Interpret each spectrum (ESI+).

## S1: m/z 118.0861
53.9398 13
55.9334 28
58.0651 100 C3H8N+ (loss of C2H4O2)
62.9842 4
Identity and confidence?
Tentative composition C5H12NO2+. Estimated probability 0.82. Observed at 11 s.

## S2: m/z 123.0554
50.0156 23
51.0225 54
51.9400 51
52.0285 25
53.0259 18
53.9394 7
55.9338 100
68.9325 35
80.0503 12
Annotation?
Composition C6H7N2O+; not identified further. Much of the strong signal is not assigned to this ion. Observed at 23 s.

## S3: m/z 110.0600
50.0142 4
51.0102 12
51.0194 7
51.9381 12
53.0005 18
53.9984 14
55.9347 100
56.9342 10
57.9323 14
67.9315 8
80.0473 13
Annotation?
Composition C6H8NO+; not identified further. A better scan would help confirm this. Much of the strong signal is not assigned to this ion. Observed at 27 s.

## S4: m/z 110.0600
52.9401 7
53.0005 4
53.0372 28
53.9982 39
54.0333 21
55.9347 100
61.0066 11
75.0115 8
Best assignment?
Ion C6H8NO+, likely [M+H]+ of C6H7NO; structure open. Much of the strong signal is not assigned to this ion. Observed at 29 s.

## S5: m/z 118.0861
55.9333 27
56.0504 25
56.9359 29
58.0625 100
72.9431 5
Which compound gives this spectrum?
Composition C5H12NO2+; not identified further. Much of the strong signal is not assigned to this ion. Observed at 8 s.

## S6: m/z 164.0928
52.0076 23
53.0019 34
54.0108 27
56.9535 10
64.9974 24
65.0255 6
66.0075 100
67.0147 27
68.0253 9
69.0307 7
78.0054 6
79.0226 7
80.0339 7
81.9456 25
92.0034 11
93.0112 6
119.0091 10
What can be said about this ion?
Ion C7H10N5+, likely [M+H]+ of C7H9N5; structure open. Much of the strong signal is not assigned to this ion. Observed at 32 s.

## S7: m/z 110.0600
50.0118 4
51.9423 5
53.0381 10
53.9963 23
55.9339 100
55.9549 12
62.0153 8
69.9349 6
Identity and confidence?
Tentative composition C6H8NO+. Much of the strong signal is not assigned to this ion. Observed at 26 s.

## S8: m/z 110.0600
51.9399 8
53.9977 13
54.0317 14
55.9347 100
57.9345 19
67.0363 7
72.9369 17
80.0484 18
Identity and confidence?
Ion C6H8NO+, likely [M+H]+ of C6H7NO; structure open. Much of the strong signal is not assigned to this ion. Observed at 27 s.

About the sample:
Source: Antarctic bacteria
Acquired on: Agilent QTOF
Preparation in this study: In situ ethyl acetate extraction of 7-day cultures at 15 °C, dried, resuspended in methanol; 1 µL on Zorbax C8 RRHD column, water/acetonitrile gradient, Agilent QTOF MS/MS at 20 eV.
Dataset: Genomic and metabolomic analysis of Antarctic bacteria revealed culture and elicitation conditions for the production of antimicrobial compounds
